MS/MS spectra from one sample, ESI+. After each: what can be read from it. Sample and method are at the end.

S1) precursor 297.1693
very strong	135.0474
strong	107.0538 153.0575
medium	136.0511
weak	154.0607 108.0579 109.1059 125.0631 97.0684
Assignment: Best ion formula, uncertain: C16H25O5+. Much of the strong signal is not assigned to this ion. RT = 3.8 min

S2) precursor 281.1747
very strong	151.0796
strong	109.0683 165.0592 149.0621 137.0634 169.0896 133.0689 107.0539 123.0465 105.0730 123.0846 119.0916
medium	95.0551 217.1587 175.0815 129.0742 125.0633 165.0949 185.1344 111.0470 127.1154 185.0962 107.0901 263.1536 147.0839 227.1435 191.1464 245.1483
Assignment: Ion formula C16H25O4+; adduct and structure open. Much of the strong signal is not assigned to this ion. RT = 3.9 min

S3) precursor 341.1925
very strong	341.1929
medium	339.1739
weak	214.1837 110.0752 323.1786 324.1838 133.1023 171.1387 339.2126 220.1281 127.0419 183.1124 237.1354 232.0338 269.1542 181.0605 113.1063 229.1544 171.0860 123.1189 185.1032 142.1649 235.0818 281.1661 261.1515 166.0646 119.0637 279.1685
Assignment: Small ions: 133.1023 C10H13+. RT = 4.0 min

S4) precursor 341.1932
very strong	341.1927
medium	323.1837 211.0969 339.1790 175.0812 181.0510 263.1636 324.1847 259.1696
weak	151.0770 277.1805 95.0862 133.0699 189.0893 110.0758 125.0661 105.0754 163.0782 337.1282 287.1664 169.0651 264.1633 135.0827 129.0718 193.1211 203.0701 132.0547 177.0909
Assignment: Tentative formulas, best first: C16H30NaO6+, score 0.18. Mass differences fit H2O to 323.1837, CH2O2 + H2O to 277.1805. Small ions: 129.0718 C10H9+, 95.0862 C7H11+. RT = 4.0 min

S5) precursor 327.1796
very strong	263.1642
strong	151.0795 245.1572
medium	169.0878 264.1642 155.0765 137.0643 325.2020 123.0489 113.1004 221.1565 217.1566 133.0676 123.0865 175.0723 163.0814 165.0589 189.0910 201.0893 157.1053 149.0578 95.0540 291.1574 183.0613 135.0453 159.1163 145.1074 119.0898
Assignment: Ion C17H27O6+, likely [M+H]+ of C17H26O6; structure open. Much of the strong signal is not assigned to this ion. RT = 4.1 min

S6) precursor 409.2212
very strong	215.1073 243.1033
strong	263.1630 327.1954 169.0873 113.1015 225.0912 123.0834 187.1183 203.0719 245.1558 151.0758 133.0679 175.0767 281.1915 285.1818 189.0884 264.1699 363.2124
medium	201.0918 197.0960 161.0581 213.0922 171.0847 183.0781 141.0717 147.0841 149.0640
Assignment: Best ion formula, uncertain: C22H33O7+. RT = 4.2 min

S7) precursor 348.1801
very strong	302.1745 [C18H24NO3+ (loss of CH2O2)]
strong	320.1856 [C18H26NO4+ (loss of CO)] 348.1810 [C19H26NO5+ (precursor)]
medium	208.0618 [C10H10NO4+] 303.1766 172.0807 321.1830 223.1688 [C14H23O2+] 254.1640 167.0763 304.1825
weak	181.0681 151.0380 107.0540 182.1026 [C6H16NO5+] 223.1380 135.0881 121.1050 159.0727 185.1093 322.1883 129.0567 158.1016 155.0965 181.1097 134.0626 143.0778 206.1602
Assignment: Ion C19H26NO5+, likely [M+H]+ of C19H25NO5; structure open. Confidence 0.81. RT = 4.3 min

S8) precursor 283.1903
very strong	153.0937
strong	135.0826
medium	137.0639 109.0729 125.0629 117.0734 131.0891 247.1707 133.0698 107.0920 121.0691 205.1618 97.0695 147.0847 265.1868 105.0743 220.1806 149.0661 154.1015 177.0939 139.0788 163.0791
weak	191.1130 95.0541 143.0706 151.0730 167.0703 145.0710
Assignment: Ion formula C16H27O4+; adduct and structure open. Much of the strong signal is not assigned to this ion. RT = 4.4 min

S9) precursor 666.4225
very strong	275.1740 [C11H23N4O4+]
strong	388.2582 [C17H34N5O5+] 501.3417 [C34H45O3+] 247.1805 100.1167
medium	276.1799 502.3452 389.2616 325.1979 [C25H25+] 227.1752 357.2148 [C16H29N4O5+] 248.1845 210.1511 [C12H20NO2+] 279.1725 [C15H23N2O3+] 142.0882 [C7H12NO2+]
weak	358.2236 360.2584 259.1755 120.0829 374.2359 277.1779 261.1570 622.0220 503.3562 390.2568 101.1215 199.1825 269.1884
Assignment: Ion C37H56N5O6+, likely [M+H]+ of C37H55N5O6; structure open. Likely class: Carboxylic acids and derivatives. Confidence 0.81. RT = 4.5 min

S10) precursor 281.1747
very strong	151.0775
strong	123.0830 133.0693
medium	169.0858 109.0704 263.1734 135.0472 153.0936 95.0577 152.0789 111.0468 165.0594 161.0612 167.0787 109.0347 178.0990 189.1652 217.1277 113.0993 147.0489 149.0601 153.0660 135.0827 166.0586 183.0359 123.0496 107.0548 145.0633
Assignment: Best ion formula, uncertain: C16H25O4+. Much of the strong signal is not assigned to this ion. RT = 4.5 min

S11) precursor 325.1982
very strong	325.1981 [C16H30NaO5+ (precursor)]
medium	307.1875 [C16H28NaO4+ (loss of H2O)]
weak	135.0468 165.0556 257.1119 159.0952 130.0658 308.1915 95.0940 121.0014 199.0708 323.1802 242.2094 260.1698 135.0870 149.0597 [C9H9O2+] 203.0772 109.1040 105.0759 237.0708 263.1621 [C14H24NaO3+ (loss of C2H6O2)] 139.1319 228.1125 191.8891 123.0438 [C7H7O2+] 315.1026 323.2270 203.1222
Assignment: Ion C16H30NaO5+, likely [M+Na]+ of C16H30O5; structure open. A better scan would help confirm this. Confidence 0.71. RT = 4.5 min.
Ranked candidates for C16H30O5 [M+Na]+: Gemcabene, CC(C)(CCCCOCCCCC(C)(C)C(=O)O)C(=O)O (0.29) | none of these (0.71)

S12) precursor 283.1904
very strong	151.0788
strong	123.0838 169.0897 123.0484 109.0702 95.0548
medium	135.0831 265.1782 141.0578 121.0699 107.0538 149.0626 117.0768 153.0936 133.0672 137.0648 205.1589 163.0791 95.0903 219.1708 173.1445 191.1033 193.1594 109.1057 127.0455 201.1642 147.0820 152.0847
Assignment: Best ion formula, uncertain: C16H27O4+. A better scan would help confirm this. Much of the strong signal is not assigned to this ion. RT = 4.5 min

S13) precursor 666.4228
very strong	275.1744 247.1792
strong	501.3423 [C34H45O3+] 100.1169 388.2592
medium	622.0354 276.1766 389.2567 [C21H33N4O3+] 502.3493 [C32H44N3O2+] 248.1815 325.1893 [C15H25N4O4+] 267.1058 326.2017 210.1524 279.1707 [C15H23N2O3+] 353.1685 [C24H21N2O+] 150.1005 201.1690 245.1313 [C14H17N2O2+] 227.1784 [C12H23N2O2+] 374.2539 [C19H36NO6+] 133.0712 146.0699 128.1099 205.0889 171.1157 217.1284 269.1606 [C12H21N4O3+]
Assignment: Ion C37H56N5O6+, likely [M+H]+ of C37H55N5O6; structure open. Likely class: Carboxylic acids and derivatives. Confidence 0.77. RT = 4.5 min

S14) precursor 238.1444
very strong	178.1243 [C11H16NO+ (loss of C2H4O2)]
medium	136.1151 148.0789 179.1270 238.1440 [C13H20NO3+ (precursor)] 109.0694 150.1304
weak	119.0899 137.0996 108.0857 149.0837 180.1314 121.0938 109.1068 162.0929 135.1083
Assignment: Ion C13H20NO3+, likely [M+H]+ of C13H19NO3; structure open. A better scan would help confirm this. Confidence 0.81. RT = 4.6 min

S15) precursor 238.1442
very strong	178.1247 [C11H16NO+ (loss of C2H4O2)]
medium	136.1147 179.1285 109.0697 148.0777 [C9H10NO+ (loss of C4H10O2)] 238.1444 [C13H20NO3+ (precursor)]
weak	119.0893 150.1294 137.0986 121.0918 149.0872 137.1212 109.1075 136.0802 120.0893 107.0780 108.0872 162.0935 166.0863 138.1025 95.0530 95.0795
Assignment: Ion C13H20NO3+, likely [M+H]+ of C13H19NO3; structure open. A better scan would help confirm this. Confidence 0.81. RT = 4.6 min

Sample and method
Sample origin: Trachymyrmex septentrionalis fungus garden with Trichoderma
Acquired on: impact
Study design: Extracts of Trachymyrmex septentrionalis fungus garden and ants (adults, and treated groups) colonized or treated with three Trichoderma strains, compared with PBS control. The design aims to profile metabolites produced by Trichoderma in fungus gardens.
Material: fungus garden
Extract: dichloromethane-methanol 2:1
Treatment: Trichoderma sp. JKS1879
Project: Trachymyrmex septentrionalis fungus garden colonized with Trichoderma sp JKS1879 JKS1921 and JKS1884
Tags: Fungus garden, Trichoderma
